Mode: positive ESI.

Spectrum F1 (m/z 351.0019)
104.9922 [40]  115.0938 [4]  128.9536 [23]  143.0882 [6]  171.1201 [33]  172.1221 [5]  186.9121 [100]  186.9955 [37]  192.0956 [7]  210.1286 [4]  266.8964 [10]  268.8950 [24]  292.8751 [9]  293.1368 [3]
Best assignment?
Likely salt cluster ion: C8H12O8Na5+. A better scan would help confirm this. RT = 2.8 min

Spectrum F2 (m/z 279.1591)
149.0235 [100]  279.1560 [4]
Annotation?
C16H23O4+; most likely C16H22O4 as [M+H]+. No structure assigned. Likely class: Benzene and substituted derivatives. RT = 2.9 min.
Structure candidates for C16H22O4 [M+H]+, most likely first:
Dibutyl phthalate, CCCCOC(=O)c1ccccc1C(=O)OCCCC, p=0.27
Octyl hydrogen phthalate, CCCCCCCCOC(=O)c1ccccc1C(=O)O, p=0.06
Diisobutyl phthalate, CC(C)COC(=O)c1ccccc1C(=O)OCC(C)C, p=0.05
other, p=0.62
Peak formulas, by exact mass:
149.0235 C8H5O3+
279.1560 precursor

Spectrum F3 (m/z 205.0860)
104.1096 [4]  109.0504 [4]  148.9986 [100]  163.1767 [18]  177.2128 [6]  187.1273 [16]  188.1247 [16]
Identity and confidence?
Tentative composition C12H13O3+. A better scan would help confirm this. Some main peaks are unassigned, so the spectrum may be mixed. RT = 3.0 min

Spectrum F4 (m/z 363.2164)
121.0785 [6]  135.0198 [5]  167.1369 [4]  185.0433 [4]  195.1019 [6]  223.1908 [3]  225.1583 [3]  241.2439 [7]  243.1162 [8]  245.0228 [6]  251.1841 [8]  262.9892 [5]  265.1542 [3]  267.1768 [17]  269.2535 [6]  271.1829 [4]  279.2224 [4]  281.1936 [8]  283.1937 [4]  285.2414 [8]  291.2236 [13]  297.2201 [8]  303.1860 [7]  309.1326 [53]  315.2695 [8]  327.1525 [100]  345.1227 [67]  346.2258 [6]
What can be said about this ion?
The ion is C21H31O5+. A better scan would help confirm this. Some main peaks are unassigned, so the spectrum may be mixed. RT = 3.1 min

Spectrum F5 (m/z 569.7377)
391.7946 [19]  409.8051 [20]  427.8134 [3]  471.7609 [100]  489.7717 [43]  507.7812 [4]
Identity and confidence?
Likely inorganic or metal-containing ion. RT = 3.3 min

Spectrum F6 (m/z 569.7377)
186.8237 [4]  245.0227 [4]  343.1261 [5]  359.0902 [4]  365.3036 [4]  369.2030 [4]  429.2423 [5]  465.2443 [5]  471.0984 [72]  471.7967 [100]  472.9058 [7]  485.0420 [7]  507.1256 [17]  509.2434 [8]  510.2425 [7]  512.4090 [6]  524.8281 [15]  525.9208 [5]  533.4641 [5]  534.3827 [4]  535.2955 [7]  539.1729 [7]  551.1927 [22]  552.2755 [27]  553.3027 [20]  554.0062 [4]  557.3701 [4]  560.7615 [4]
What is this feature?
Likely inorganic or metal-containing ion. A better scan would help confirm this. RT = 3.3 min

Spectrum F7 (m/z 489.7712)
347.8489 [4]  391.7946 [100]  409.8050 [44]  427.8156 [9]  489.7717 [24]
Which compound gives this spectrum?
Likely inorganic or metal-containing ion. RT = 3.5 min

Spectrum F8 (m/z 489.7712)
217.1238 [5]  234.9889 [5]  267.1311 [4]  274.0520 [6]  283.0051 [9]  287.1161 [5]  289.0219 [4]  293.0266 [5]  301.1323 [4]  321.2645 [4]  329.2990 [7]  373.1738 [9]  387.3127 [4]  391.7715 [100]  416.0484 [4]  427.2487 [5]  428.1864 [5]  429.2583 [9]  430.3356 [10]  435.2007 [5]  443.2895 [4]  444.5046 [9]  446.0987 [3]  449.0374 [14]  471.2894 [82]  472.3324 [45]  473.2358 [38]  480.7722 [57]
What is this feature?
Likely inorganic or metal-containing ion. A better scan would help confirm this. RT = 3.5 min

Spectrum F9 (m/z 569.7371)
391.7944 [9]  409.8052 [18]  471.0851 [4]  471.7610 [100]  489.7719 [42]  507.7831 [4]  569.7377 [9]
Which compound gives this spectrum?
Likely inorganic or metal-containing ion. RT = 3.6 min

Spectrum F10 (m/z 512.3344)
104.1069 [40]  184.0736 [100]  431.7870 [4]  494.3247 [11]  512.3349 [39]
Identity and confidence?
A weak lead: LPC 16:0;O, C24H50NO8P, [M+H]+. RT = 3.7 min.
Peak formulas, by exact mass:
104.1069 C5H14NO+
184.0736 C5H15NO4P+
494.3247 C24H49NO7P+ (loss of H2O)
512.3349 precursor

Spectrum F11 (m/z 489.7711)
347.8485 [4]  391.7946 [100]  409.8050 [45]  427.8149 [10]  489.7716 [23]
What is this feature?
Likely inorganic or metal-containing ion. RT = 3.7 min

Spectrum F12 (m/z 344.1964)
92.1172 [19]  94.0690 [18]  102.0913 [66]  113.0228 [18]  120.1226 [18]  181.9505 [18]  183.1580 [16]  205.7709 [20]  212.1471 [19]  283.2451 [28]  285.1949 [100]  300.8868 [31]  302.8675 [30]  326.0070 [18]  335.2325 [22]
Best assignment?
By mass alone: 113.0228 C5H5O3+, 102.0913 C5H12NO+. RT = 3.9 min

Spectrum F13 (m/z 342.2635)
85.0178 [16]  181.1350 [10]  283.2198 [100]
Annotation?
Tentative composition C19H36NO4+. A better scan would help confirm this. Some main peaks are unassigned, so the spectrum may be mixed. RT = 3.9 min

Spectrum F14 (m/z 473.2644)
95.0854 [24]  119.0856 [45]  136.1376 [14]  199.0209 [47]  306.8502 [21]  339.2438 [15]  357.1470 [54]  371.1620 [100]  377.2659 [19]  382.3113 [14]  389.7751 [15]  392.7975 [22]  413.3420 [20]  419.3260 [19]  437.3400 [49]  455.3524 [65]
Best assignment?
By mass alone: 119.0856 C9H11+, 95.0854 C7H11+. RT = 3.9 min

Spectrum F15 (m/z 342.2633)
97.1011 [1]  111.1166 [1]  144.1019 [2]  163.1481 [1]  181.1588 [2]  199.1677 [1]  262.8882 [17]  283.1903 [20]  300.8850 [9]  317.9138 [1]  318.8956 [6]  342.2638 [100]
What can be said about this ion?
The ion is C19H36NO4+. RT = 4.0 min

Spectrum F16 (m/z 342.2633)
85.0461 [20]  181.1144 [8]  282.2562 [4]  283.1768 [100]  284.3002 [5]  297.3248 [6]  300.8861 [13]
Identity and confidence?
The ion is C19H36NO4+. A better scan would help confirm this. RT = 4.1 min

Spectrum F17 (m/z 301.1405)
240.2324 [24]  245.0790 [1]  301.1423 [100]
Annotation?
Tentative composition C16H22NaO4+. This ion alone may not settle the call. RT = 4.2 min

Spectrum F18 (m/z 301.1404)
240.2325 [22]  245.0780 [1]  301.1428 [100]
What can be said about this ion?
The ion is C16H22NaO4+. This ion alone may not settle the call. RT = 4.3 min

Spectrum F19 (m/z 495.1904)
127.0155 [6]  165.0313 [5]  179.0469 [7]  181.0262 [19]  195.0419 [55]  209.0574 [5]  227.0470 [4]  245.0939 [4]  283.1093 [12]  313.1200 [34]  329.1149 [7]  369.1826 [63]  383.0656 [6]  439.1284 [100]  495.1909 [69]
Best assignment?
Tentative formulas, best first: C21H37O9P2+, score 0.84. Top candidate: [M+H]+ of C21H36O9P2. Under C21H37O9P2+: peaks explained: 439.1284 C17H29O9P2+, 383.0656 C13H21O9P2+, 369.1826 C19H30O5P+, 329.1149 C15H22O6P+, 313.1200 C15H22O5P+, 283.1093 C14H20O4P+, 245.0939 C11H18O4P+, 209.0574 C7H14O5P+, 195.0419 C6H12O5P+, 181.0262 C5H10O5P+, 179.0469 C6H12O4P+, 165.0313 C5H10O4P+, 127.0155 C2H8O4P+. Neutral losses: C4H8 to 439.1284. RT = 4.4 min

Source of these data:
Species: Homo sapiens
MS platform: LTQ Velos ETD
Study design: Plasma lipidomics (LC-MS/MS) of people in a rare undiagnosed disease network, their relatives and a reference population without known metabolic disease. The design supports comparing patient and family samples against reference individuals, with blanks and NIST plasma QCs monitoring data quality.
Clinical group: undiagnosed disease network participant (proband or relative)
Method: LC-MS/MS lipidomics positive mode
Material: blood plasma
Title: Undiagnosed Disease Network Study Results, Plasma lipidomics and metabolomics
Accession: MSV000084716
